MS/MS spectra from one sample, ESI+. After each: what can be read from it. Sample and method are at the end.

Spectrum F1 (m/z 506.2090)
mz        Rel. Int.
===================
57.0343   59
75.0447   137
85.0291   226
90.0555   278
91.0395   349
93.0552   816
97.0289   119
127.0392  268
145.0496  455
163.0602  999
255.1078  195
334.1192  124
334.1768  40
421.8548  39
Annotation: Peaks explained: 163.0602 C6H11O5+, 145.0496 C6H9O4+, 93.0552 C3H9O3+. Ion formula probably C18H36NO15+. (p = 0.83). It comes off at 1.8 min.

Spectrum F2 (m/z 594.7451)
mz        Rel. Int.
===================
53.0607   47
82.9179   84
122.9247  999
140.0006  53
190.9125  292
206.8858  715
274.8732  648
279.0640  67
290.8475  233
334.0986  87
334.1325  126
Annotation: Reads as inorganic or metal-containing ion. (p = 0.80). It comes off at 1.8 min.

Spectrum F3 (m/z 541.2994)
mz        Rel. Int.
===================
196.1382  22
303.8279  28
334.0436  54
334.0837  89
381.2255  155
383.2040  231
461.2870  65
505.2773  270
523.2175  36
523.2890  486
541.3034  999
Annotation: Formula candidates: C23H45N2O12+ 0.11. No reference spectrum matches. It comes off at 5.5 min.

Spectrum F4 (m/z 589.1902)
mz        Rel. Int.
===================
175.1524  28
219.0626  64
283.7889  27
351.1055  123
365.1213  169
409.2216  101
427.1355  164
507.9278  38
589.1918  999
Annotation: Composition C27H34NaO13+; not identified further. This scan alone may not settle the call. It comes off at 4.4 min.

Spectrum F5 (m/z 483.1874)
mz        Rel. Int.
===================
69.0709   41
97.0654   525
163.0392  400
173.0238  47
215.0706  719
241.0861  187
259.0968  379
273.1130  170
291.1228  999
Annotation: C23H31O11+; most likely C23H30O11 as [M+H]+. No structure assigned. (p = 0.71). It comes off at 5.4 min.

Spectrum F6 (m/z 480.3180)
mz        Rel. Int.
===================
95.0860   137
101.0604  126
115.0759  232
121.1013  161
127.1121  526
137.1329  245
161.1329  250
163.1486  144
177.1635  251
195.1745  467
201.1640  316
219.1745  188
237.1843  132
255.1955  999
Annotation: Ion formula probably C23H46NO9+. Another ion of the same compound would help confirm this. (p = 0.53). It comes off at 5.0 min.

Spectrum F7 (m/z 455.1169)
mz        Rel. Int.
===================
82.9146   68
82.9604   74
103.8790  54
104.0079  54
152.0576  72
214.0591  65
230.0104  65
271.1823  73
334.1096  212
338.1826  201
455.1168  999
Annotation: Ion formula probably C18H24NaO12+. Another ion of the same compound would help confirm this. It comes off at 1.9 min.

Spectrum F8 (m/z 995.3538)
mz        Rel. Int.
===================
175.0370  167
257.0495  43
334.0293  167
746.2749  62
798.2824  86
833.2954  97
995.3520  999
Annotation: C48H60NaO21+; most likely C48H60O21 as [M+Na]+. No structure assigned. Class: Lignan glycosides. This scan alone may not settle the call. (p = 0.89). It comes off at 5.1 min.
Structure candidates for C48H60O21 [M+Na]+, most likely first: COc1cc(C(O)C(CO)Oc2c(OC)cc(C3OCC4C(c5cc(OC)c(OC(CO)C(O)c6ccc(OC7OC(CO)C(O)C(O)C7O)c(OC)c6)c(OC)c5)OCC34)cc2OC)ccc1O (in silico) (6%) | COc1cc(C(O)C(CO)Oc2c(OC)cc(C3CC4OC(c5cc(OC)c(OC(CO)C(O)c6ccc(OC7OC(CO)C(O)C(O)C7O)c(OC)c6)c(OC)c5)CC4O3)cc2OC)ccc1O (in silico) (5%) | not listed (89%)

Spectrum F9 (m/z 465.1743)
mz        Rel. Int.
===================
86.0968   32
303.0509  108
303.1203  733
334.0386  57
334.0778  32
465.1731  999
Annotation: Ion formula probably C21H30NaO10+. This scan alone may not settle the call. (p = 0.66). It comes off at 3.9 min.

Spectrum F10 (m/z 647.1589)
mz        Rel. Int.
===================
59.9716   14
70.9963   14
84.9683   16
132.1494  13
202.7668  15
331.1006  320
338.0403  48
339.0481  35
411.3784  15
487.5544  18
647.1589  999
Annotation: [M+Na]+ of C28H32O16; probably isorhamnetin-3-O-rutinoside, COc1cc(-c2oc3cc(O)cc(O)c3c(=O)c2OC2OC(COC3OC(C)C(O)C(O)C3O)C(O)C(O)C2O)ccc1O or a near isomer. Class: Flavonoids. (p = 0.85). It comes off at 4.6 min.

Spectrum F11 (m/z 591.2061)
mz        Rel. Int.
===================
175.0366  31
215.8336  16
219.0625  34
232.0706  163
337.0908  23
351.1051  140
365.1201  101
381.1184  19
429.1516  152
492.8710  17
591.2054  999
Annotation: [M+Na]+ of C27H36O13; a weak lead is Citrusin B, COc1cc(C(O)C(CO)Oc2c(OC)cc(C=CCO)cc2OC)ccc1OC1OC(CO)C(O)C(O)C1O or something close to it. Class: Lignan glycosides. (p = 0.61). It comes off at 4.1 min.
Structure candidates for C27H36O13 [M+Na]+, most likely first: Citrusin B, COc1cc(C(O)C(CO)Oc2c(OC)cc(C=CCO)cc2OC)ccc1OC1OC(CO)C(O)C(O)C1O (61%) | not listed (39%)

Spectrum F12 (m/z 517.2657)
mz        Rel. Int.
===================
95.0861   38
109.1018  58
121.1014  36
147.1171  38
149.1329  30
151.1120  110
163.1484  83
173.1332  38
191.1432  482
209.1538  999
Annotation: [M+H]+ of C25H40O11; a weak lead is Eriojaposide B, CC1=CC(=O)CC(C)(C)C1C=CC(C)OC1OC(COC2OC(C)C(O)C(O)C2O)C(O)C(O)C1O or something close to it. Class: Fatty Acyls. (p = 0.51). It comes off at 4.7 min.

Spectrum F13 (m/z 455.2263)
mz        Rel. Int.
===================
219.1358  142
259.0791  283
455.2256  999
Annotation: C21H36NaO9+; most likely C21H36O9 as [M+Na]+. No structure assigned. This scan alone may not settle the call. (p = 0.82). It comes off at 5.1 min.

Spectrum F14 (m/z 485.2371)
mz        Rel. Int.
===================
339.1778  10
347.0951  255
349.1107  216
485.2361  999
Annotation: [M+Na]+ of C22H38O10; a weak lead is Linalool-3-Rutinoside, C=CC(C)(CCC=C(C)C)OC1OC(COC2OC(C)C(O)C(O)C2O)C(O)C(O)C1O or something close to it. (p = 0.51). It comes off at 5.6 min.
Structure candidates for C22H38O10 [M+Na]+, most likely first: Linalool-3-Rutinoside, C=CC(C)(CCC=C(C)C)OC1OC(COC2OC(C)C(O)C(O)C2O)C(O)C(O)C1O (27%) | C=CC(C)(CCC=C(C)C)OC1OC(CO)C(O)C(OC2OC(C)C(O)C(O)C2O)C1O (5%) | C=CC(C)(CCC=C(C)C)OC1OC(CO)C(O)C(O)C1OC1OC(C)C(O)C(O)C1O (4%) | not listed (64%)

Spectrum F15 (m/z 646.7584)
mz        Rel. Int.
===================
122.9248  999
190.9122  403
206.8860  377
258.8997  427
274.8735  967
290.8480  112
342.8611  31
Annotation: Reads as inorganic or metal-containing ion. (p = 0.80). It comes off at 1.8 min.

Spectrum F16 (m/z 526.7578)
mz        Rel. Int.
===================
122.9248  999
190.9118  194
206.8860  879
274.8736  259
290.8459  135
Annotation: Reads as inorganic or metal-containing ion. (p = 0.80). It comes off at 1.8 min.

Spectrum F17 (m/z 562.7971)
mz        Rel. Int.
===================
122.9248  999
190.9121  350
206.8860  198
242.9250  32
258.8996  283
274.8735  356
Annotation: Reads as inorganic or metal-containing ion. (p = 0.80). It comes off at 1.8 min.

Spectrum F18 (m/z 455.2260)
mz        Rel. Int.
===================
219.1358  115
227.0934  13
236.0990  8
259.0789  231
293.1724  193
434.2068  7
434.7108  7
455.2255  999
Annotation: Main product ions: 293.1724 C15H26NaO4+, 259.0789 C9H16NaO7+. Ion formula probably C21H36NaO9+. (p = 0.52). It comes off at 5.0 min.

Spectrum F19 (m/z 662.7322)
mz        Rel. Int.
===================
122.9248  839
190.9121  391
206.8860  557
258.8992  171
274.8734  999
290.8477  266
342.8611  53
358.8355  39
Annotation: Reads as inorganic or metal-containing ion. (p = 0.80). It comes off at 1.8 min.

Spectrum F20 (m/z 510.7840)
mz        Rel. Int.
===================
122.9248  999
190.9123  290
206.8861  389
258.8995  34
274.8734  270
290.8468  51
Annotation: Reads as inorganic or metal-containing ion. (p = 0.80). It comes off at 1.8 min.

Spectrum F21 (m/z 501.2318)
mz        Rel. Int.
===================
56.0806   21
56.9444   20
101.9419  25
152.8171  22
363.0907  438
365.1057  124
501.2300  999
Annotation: Ion formula probably C22H38NaO11+. This scan alone may not settle the call. (p = 0.69). It comes off at 5.5 min.

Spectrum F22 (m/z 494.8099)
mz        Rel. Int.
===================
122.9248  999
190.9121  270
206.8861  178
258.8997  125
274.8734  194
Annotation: Reads as inorganic or metal-containing ion. (p = 0.80). It comes off at 1.8 min.

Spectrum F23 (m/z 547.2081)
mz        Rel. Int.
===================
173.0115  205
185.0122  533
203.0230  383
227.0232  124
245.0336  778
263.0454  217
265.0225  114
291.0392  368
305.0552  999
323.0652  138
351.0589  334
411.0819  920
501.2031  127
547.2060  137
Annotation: Losses from the precursor: CH2O2 to 501.2031. No confident formula. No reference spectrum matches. It comes off at 5.6 min.

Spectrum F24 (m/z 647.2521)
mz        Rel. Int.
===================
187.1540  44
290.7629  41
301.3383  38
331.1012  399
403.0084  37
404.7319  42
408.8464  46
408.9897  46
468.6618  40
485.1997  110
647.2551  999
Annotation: Losses from the precursor: C6H10O5 to 485.1997. Ion formula probably C36H39O11+. This scan alone may not settle the call. It comes off at 4.6 min.

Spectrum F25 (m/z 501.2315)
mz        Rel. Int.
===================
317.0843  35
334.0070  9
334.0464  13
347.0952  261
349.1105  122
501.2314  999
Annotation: Fragment formulas: 349.1105 C12H22NaO10+, 347.0952 C12H20NaO10+. Ion formula probably C22H38NaO11+. (p = 0.77). It comes off at 4.2 min.

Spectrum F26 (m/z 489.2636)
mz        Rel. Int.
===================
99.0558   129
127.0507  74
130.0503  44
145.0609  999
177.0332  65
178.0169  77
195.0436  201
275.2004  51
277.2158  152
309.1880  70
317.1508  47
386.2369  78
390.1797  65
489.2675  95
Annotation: Low-mass fragments fit 145.0609 C5H9N2O3+, 127.0507 C5H7N2O2+, 99.0558 C4H7N2O+. No confident formula. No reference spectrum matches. It comes off at 5.2 min.

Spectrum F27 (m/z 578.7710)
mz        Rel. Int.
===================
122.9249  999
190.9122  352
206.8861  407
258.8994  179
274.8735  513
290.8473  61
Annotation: Reads as inorganic or metal-containing ion. (p = 0.80). It comes off at 1.8 min.

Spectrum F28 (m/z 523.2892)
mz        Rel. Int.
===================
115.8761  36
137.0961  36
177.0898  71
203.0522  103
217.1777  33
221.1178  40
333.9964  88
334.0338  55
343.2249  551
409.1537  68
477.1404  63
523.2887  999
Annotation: C26H44NaO9+; most likely C26H44O9 as [M+Na]+. No structure assigned. This scan alone may not settle the call. (p = 0.84). It comes off at 4.7 min.

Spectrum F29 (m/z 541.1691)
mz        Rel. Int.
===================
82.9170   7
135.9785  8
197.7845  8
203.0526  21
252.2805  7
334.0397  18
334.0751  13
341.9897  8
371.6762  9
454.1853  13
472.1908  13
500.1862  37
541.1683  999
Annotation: Ion formula probably C26H30NaO11+. This scan alone may not settle the call. It comes off at 5.1 min.

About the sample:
Organism or sample type: Nicotiana tabacum
MS platform: Orbitrap Fusion
Material: leaf
Setting: botanical garden, adult live plants
Study: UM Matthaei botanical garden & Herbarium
